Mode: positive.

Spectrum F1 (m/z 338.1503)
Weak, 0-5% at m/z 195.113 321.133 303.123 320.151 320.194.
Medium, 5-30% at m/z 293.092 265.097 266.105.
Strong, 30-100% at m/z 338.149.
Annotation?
Precursor loses C2H7N to 293.092. Assigned ions: 293.092 C17H13N2O3+, 265.097 C16H13N2O2+, 195.113 C10H15N2O2+. [M+H]+ of C19H19N3O3; best candidate, uncertain: Zolpidem carboxylic acid, Cc1ccc2nc(-c3ccc(C(=O)O)cc3)c(CC(=O)N(C)C)n2c1. Estimated probability 0.70. tR 297 s.
Structure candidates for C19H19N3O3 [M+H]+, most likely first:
Zolpidem carboxylic acid, Cc1ccc2nc(-c3ccc(C(=O)O)cc3)c(CC(=O)N(C)C)n2c1 0.70
Cc1ccc(-c2nc3ccc(C(=O)O)cn3c2CC(=O)N(C)C)cc1 0.09
something else 0.21

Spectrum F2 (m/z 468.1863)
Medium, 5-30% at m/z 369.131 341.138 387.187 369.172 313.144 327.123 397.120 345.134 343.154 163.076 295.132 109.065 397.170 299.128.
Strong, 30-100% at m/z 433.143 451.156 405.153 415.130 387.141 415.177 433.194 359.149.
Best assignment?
Small ions: 109.065 C7H9O+. tR 297 s.

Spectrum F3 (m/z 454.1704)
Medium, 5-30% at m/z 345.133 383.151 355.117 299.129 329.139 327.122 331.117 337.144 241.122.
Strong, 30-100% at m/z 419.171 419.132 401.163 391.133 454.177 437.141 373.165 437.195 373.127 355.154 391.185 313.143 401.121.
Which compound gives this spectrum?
Precursor loses H2O + NH3 to 419.132. tR 298 s.

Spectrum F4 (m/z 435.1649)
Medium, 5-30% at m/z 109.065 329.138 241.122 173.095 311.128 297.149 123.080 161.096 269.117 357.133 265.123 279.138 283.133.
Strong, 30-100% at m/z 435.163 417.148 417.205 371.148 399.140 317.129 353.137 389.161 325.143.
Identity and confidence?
Precursor loses CH2O2 + H2O to 371.148. Fragment formulas: 371.148 C21H23O6+, 353.137 C21H21O5+, 325.143 C20H21O4+, 109.065 C7H9O+. Ion formula probably C22H27O9+. Estimated probability 0.75. tR 298 s.

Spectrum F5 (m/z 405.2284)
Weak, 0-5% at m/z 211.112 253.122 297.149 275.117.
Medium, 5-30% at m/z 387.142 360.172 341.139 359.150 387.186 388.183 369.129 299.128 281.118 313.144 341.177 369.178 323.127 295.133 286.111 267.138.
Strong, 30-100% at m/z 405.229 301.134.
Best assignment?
Likely metal adduct ion. Estimated probability 0.63. tR 299 s.

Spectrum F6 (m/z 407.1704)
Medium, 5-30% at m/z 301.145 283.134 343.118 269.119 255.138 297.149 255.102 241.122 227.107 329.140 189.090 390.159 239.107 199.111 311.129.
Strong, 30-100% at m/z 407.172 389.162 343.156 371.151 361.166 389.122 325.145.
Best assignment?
Precursor loses C6H12O6 to 227.107. Ion C21H27O8+, likely [M+H]+ of C21H26O8; structure open. Estimated probability 0.84. tR 300 s.

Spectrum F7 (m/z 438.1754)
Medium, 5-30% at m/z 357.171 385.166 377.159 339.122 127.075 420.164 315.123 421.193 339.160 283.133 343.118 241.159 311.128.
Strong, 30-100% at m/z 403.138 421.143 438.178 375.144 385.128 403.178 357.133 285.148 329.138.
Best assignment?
Precursor loses H2O to 420.164, H2O + NH3 to 403.138. Small ions: 127.075 C7H11O2+. tR 301 s.

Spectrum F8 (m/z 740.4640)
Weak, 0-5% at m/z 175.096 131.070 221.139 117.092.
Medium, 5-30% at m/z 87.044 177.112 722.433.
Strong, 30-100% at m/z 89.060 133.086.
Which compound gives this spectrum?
Main product ions: 133.086 C6H13O3+, 89.060 C4H9O2+. Likely HO-PEG16-OH, OCCOCCOCCOCCOCCOCCOCCOCCOCCOCCOCCOCCOCCOCCOCCOCCO (C32H66O17, [M+NH4]+). Class: Organooxygen compounds. Estimated probability 0.83. tR 301 s.
Structure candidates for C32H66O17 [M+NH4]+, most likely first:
HO-PEG16-OH, OCCOCCOCCOCCOCCOCCOCCOCCOCCOCCOCCOCCOCCOCCOCCOCCO 0.83
something else 0.17

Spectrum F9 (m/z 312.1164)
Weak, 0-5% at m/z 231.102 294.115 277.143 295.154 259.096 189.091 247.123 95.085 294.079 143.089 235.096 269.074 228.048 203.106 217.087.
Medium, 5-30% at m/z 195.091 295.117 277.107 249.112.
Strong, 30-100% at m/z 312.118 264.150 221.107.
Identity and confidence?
Main product ions: 264.150 C17H18N3+, 221.107 C15H13N2+. Likely 6-piperazin-1-ylbenzo[b][1,4]benzothiazepine 11-oxide, O=S1c2ccccc2N=C(N2CCNCC2)c2ccccc21 (C17H17N3OS, [M+H]+). Estimated probability 0.71. tR 302 s.
Structure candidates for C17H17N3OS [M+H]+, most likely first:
6-piperazin-1-ylbenzo[b][1,4]benzothiazepine 11-oxide, O=S1c2ccccc2N=C(N2CCNCC2)c2ccccc21 0.71
something else 0.29

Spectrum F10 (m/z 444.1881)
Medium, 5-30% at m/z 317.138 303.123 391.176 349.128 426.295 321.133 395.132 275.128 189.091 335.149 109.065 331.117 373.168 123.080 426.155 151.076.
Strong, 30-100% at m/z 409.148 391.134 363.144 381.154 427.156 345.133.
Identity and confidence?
Likely metal adduct ion. Estimated probability 0.53. tR 307 s.

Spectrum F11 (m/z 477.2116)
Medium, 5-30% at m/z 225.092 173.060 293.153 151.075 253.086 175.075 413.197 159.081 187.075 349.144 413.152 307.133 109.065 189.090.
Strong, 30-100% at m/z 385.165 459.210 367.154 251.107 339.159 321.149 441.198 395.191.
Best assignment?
Ion C25H33O9+, likely [M+H]+ of C25H32O9; structure open. Estimated probability 0.87. tR 308 s.

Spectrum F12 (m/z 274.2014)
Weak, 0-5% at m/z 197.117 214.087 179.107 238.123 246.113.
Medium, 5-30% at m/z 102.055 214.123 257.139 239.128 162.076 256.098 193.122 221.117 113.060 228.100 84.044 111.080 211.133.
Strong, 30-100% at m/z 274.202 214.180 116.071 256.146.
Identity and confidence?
Precursor loses C2H4O2 to 214.180. Ion C14H28NO4+, likely [M+H]+ of C14H27NO4; structure open. This scan alone may not settle the call. Estimated probability 0.87. tR 311 s.
Structure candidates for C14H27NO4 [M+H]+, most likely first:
CCCCCC(CC)NC(C(=O)O)C(C)OC(C)=O 0.17
3-[2-carboxyethyl(octyl)amino]propanoic acid, CCCCCCCCN(CCC(=O)O)CCC(=O)O 0.07
CCCCCC(CC)NC(CCCC(=O)O)C(=O)O 0.05
3-[2-carboxyethyl(2-ethylhexyl)amino]propanoic acid, CCCCC(CC)CN(CCC(=O)O)CCC(=O)O 0.03
something else 0.68

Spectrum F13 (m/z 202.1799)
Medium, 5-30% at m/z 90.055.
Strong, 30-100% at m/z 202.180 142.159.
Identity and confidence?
Precursor loses C2H4O2 to 142.159. Fragment formulas: 142.159 C9H20N+, 90.055 C3H8NO2+. Ion C11H24NO2+, likely [M+H]+ of C11H23NO2; structure open. Estimated probability 0.97. tR 320 s.

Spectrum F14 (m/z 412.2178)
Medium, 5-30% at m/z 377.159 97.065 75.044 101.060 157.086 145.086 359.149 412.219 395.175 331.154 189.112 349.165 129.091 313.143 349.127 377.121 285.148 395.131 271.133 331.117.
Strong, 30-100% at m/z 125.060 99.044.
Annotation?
Candidate ion formulas, none certain: C17H34NO10+, score 0.57. The first would be C17H30O10 as [M+NH4]+. If C17H34NO10+: peaks explained: 125.060 C7H9O2+, 99.044 C5H7O2+, 97.065 C6H9O+. tR 320 s.

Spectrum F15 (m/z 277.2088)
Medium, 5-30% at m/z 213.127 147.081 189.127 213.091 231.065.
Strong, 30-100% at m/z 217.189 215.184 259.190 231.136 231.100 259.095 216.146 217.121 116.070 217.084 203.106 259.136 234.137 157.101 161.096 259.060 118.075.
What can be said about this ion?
Unknown. tR 321 s.

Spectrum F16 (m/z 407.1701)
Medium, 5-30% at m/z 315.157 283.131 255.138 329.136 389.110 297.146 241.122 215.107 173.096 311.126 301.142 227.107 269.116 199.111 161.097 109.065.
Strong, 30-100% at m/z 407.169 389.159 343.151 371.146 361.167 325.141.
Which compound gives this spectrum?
Precursor loses H2O to 389.159, C6H12O6 to 227.107. Composition C21H27O8+; not identified further. This scan alone may not settle the call. tR 321 s.

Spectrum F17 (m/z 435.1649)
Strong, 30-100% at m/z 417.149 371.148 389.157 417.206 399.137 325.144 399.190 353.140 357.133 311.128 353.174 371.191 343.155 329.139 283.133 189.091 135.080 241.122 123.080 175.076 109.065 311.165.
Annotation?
Precursor loses CH2O2 + H2O to 371.148. Ion C22H27O9+, likely [M+H]+ of C22H26O9; structure open. Estimated probability 0.87. tR 321 s.

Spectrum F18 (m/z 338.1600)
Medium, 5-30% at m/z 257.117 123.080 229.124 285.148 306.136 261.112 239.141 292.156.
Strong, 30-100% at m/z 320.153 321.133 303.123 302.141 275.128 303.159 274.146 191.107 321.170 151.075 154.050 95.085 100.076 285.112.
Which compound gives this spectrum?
Precursor loses NH3 to 321.133, H2O + NH3 to 303.123. Small ions: 154.050 C7H8NO3+, 100.076 C5H10NO+, 95.085 C7H11+. tR 324 s.

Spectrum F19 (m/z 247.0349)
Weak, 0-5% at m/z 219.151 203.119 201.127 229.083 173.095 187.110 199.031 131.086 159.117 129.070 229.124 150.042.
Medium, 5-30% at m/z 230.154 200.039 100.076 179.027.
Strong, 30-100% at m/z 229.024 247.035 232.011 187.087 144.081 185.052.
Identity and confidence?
Precursor loses H2O to 229.024. Fragments: 229.024 C9H7F2N2OS+, 185.052 C8H7F2N2O+, 179.027 C8H7N2OS+. Likely 6-(difluoromethoxy)-2-methylsulfinyl-1H-benzimidazole, CS(=O)c1nc2ccc(OC(F)F)cc2[nH]1 (C9H8F2N2O2S, [M+H]+). Estimated probability 0.71. tR 325 s.
Structure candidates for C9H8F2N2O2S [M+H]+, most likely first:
6-(difluoromethoxy)-2-methylsulfinyl-1H-benzimidazole, CS(=O)c1nc2ccc(OC(F)F)cc2[nH]1 0.71
something else 0.29

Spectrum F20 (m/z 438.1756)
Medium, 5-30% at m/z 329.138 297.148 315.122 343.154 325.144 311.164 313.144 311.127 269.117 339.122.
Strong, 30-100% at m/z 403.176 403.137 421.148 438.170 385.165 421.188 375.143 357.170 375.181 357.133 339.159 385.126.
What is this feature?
Precursor loses NH3 to 421.148, H2O + NH3 to 403.137. tR 326 s.

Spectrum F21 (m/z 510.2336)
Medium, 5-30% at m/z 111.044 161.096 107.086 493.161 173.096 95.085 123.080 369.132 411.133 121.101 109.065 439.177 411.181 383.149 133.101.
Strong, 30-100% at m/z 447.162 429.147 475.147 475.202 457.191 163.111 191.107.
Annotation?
Small ions: 163.111 C11H15O+, 111.044 C6H7O2+, 107.086 C8H11+. tR 330 s.

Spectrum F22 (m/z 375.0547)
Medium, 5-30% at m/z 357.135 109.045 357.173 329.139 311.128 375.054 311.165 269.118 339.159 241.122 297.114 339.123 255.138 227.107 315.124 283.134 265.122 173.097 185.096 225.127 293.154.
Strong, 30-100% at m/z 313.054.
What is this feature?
Ion formula probably C18H13ClFN2O4+. Estimated probability 0.54. tR 331 s.

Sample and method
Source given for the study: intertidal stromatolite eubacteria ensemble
Instrument: Q Exactive
Preparation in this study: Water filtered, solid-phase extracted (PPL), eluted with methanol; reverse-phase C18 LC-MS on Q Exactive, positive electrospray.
Sample: extract: methanol (100%); site: S1; setting: stromatolite barrage pool; material: pool water (dissolved organic matter); method: C18 reverse phase, positive ESI, Q Exactive
Title: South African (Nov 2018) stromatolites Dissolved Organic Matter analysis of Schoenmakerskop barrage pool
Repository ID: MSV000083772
